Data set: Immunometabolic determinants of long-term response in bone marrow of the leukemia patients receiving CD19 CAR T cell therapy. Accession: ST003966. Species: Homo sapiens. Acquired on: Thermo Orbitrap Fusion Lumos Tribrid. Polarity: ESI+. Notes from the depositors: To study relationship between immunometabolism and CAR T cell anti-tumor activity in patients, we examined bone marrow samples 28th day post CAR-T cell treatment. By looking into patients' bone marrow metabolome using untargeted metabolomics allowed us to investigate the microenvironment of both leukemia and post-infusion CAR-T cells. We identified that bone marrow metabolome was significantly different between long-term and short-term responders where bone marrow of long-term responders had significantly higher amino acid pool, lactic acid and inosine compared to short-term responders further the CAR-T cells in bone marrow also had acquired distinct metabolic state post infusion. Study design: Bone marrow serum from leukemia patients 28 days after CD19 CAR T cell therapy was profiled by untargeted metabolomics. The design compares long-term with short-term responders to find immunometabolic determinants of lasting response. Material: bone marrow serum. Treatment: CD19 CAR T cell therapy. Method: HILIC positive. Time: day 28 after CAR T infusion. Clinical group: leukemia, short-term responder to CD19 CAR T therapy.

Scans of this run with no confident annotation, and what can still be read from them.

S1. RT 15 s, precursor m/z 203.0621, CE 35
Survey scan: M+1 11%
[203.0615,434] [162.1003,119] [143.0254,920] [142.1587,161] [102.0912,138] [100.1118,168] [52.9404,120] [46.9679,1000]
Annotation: Formula: undetermined. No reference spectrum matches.

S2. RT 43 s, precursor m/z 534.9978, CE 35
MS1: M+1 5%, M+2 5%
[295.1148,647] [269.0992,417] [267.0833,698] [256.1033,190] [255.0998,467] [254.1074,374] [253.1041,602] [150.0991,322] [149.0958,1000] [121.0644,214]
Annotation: Fragments with one fitting formula: 149.0958 C10H13O+, 121.0644 C8H9O+. Formula: undetermined. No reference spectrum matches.

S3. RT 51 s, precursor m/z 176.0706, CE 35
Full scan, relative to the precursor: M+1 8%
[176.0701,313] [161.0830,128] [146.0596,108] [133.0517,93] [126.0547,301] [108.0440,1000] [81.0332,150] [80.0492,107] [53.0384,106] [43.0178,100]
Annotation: Ion formula probably C10H10NO2+. The call may need more than this one scan. (p = 0.84).
Peak formulas, by exact mass: m/z 43.0178 C2H3O+; m/z 53.0384 C4H5+; m/z 80.0492 C5H6N+ (C5H4O2 lost); m/z 81.0332 C5H5O+ (C5H5NO lost); m/z 108.0440 C6H6NO+ (C4H4O lost); m/z 126.0547 C6H8NO2+ (C4H2 lost); m/z 146.0596 C9H8NO+ (CH2O lost); m/z 176.0701 C10H10NO2+ (precursor)

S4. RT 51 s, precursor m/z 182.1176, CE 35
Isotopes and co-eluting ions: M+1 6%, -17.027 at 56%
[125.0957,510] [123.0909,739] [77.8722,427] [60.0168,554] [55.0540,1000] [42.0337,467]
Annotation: Ion formula probably C10H16NO2+. (p = 0.83).
Peak formulas, by exact mass: m/z 42.0337 C2H4N+; m/z 55.0540 C4H7+; m/z 125.0957 C8H13O+ (C2H3NO lost)

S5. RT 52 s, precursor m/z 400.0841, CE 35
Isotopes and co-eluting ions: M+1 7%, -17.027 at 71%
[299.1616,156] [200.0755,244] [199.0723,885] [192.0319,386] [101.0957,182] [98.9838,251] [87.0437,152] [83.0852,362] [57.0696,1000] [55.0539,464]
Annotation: Fragments with one fitting formula: 101.0957 C6H13O+, 87.0437 C4H7O2+, 83.0852 C6H11+, 57.0696 C4H9+, 55.0539 C4H7+. Formula: undetermined. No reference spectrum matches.

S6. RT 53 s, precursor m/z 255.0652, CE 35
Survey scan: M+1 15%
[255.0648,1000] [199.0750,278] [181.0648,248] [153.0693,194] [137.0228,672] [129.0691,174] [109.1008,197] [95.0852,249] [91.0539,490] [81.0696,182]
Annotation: The ion is C15H11O4+.

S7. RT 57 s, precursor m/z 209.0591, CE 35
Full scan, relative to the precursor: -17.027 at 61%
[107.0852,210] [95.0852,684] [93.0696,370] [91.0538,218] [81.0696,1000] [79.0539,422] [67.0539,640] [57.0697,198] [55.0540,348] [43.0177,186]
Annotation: Fragments with one fitting formula: 95.0852 C7H11+, 81.0696 C6H9+, 67.0539 C5H7+, 57.0697 C4H9+, 55.0540 C4H7+, 43.0177 C2H3O+. Formula: undetermined. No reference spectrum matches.

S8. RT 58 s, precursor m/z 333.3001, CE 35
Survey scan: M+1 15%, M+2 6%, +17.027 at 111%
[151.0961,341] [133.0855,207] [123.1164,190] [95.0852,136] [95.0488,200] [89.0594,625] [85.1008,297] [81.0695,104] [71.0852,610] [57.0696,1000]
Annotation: [M+H]+ of C19H40O4; a weak lead is 2-[2-(2-tridecoxyethoxy)ethoxy]ethanol, CCCCCCCCCCCCCOCCOCCOCCO or something close to it. Likely class: Organooxygen compounds. (p = 0.60).
Peak formulas, by exact mass: m/z 57.0696 C4H9+; m/z 71.0852 C5H11+; m/z 81.0695 C6H9+; m/z 85.1008 C6H13+; m/z 95.0488 C6H7O+; m/z 95.0852 C7H11+; m/z 123.1164 C9H15+; m/z 151.0961 C6H15O4+
Candidates for C19H40O4 [M+H]+, with the chance of each: 2-[2-(2-tridecoxyethoxy)ethoxy]ethanol, CCCCCCCCCCCCCOCCOCCOCCO (0.60); 2-[2-[2-(11-methyldodecoxy)ethoxy]ethoxy]ethanol, CC(C)CCCCCCCCCCOCCOCCOCCO (0.04); none of these (0.36)
